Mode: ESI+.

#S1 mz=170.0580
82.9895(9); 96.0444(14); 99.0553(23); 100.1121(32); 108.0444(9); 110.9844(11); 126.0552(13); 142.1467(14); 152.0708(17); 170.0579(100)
Tentative composition C6H13KNO2+. This ion alone may not settle the call. tR 0.3 min.

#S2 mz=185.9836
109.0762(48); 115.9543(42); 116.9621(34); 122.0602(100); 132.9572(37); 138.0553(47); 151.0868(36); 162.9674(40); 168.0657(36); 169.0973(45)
Reads as inorganic or metal-containing ion. This scan alone may not settle the call. tR 0.2 min.

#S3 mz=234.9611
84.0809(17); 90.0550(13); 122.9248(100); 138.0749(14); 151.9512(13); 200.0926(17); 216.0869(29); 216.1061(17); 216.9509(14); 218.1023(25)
Neutral losses: H2O to 216.9509. tR 0.2 min.

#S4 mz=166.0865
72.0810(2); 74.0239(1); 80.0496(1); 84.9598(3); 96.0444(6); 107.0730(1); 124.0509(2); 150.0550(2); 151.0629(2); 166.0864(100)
Ion C9H12NO2+, likely [M+H]+ of C9H11NO2; structure open. tR 0.3 min.
Peak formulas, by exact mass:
- 74.0239 = C2H4NO2+
- 80.0496 = C5H6N+
- 96.0444 = C5H6NO+
- 107.0730 = C7H9N+•
- 150.0550 = C8H8NO2+
- 151.0629 = C8H9NO2+•
- 166.0864 = C9H12NO2+ (precursor)
Candidates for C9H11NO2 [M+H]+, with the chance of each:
- 4-(Dimethylamino)benzoic acid, CN(C)c1ccc(C(=O)O)cc1: 17%
- something else: 83%

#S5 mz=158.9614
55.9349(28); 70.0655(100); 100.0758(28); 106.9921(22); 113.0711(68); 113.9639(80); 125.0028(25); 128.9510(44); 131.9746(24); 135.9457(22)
Probably not a sample metabolite as such: iron adduct ion, FeC3H5NO3+. tR 0.2 min.

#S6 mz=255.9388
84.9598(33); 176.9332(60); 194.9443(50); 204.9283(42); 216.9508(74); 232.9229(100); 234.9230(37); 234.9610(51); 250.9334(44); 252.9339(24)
Reads as inorganic or metal-containing ion. tR 0.2 min.

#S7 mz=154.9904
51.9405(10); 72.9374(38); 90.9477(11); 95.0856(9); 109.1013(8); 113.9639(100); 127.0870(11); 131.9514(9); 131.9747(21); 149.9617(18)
Reads as inorganic or metal-containing ion. tR 0.2 min.

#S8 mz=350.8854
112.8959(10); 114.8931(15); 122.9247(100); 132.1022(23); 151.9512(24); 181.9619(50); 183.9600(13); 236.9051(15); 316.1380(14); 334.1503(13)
Reads as inorganic or metal-containing ion. tR 0.2 min.

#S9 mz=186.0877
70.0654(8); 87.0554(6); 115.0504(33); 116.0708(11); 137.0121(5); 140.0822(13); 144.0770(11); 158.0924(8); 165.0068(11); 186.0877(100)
Tentative composition C7H12N3O3+. tR 0.3 min.
Peak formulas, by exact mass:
- 70.0654 = C4H8N+
- 87.0554 = C3H7N2O+
- 115.0504 = C4H7N2O2+
- 116.0708 = C5H10NO2+
- 140.0822 = C6H10N3O+
- 144.0770 = C5H10N3O2+
- 158.0924 = C6H12N3O2+
- 186.0877 = C7H12N3O3+ (precursor)

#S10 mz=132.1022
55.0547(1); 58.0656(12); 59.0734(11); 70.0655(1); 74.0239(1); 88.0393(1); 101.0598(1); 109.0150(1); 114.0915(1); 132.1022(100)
Ion C6H14NO2+, likely [M+H]+ of C6H13NO2; structure open. tR 0.3 min.
Peak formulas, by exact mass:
- 55.0547 = C4H7+
- 58.0656 = C3H8N+
- 70.0655 = C4H8N+
- 74.0239 = C2H4NO2+
- 88.0393 = C3H6NO2+
- 101.0598 = C5H9O2+
- 114.0915 = C6H12NO+
- 132.1022 = C6H14NO2+ (precursor)
Candidates, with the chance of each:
- Leucine, CC(C)CC(N)C(=O)O as [M+H]+: 6%
- Alanine betaine, CC(C(=O)[O-])[N+](C)(C)C as [M+H]+: 4%
- 2-hydroxy-4,4-dimethylmorpholin-4-ium, C[N+]1(C)CCOC(O)C1 as [M]+: 3%
- something else: 87%

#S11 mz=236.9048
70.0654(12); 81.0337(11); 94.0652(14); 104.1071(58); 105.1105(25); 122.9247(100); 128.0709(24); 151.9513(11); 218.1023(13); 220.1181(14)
Unassigned. tR 0.2 min.

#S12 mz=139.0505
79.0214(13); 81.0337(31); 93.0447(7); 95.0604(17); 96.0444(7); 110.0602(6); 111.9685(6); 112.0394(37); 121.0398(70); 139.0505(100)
Ion C6H7N2O2+, likely [M+H]+ of C6H6N2O2; structure open. This scan alone may not settle the call. tR 0.3 min.
Peak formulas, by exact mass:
- 81.0337 = C5H5O+
- 93.0447 = C5H5N2+
- 95.0604 = C5H7N2+
- 96.0444 = C5H6NO+
- 112.0394 = C5H6NO2+
- 121.0398 = C6H5N2O+
- 139.0505 = C6H7N2O2+ (precursor)
Candidates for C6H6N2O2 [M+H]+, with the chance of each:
- 2-aminonicotinic acid, Nc1ncccc1C(=O)O: 8%
- Urocanic acid, O=C(O)C=Cc1cnc[nH]1: 7%
- something else: 85%

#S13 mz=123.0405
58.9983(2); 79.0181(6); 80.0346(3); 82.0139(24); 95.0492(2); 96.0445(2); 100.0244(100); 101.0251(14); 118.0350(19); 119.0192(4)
Probably not a sample metabolite as such: magnesium adduct ion, MgC4H7N2O+. tR 0.2 min.

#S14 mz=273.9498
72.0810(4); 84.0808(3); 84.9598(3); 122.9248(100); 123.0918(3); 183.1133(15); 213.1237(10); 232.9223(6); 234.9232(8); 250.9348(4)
Reads as inorganic or metal-containing ion. This scan alone may not settle the call. tR 0.2 min.

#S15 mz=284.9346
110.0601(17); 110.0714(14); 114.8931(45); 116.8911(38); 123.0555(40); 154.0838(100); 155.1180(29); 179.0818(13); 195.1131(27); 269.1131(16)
Reads as inorganic or metal-containing ion. This scan alone may not settle the call. tR 0.2 min.

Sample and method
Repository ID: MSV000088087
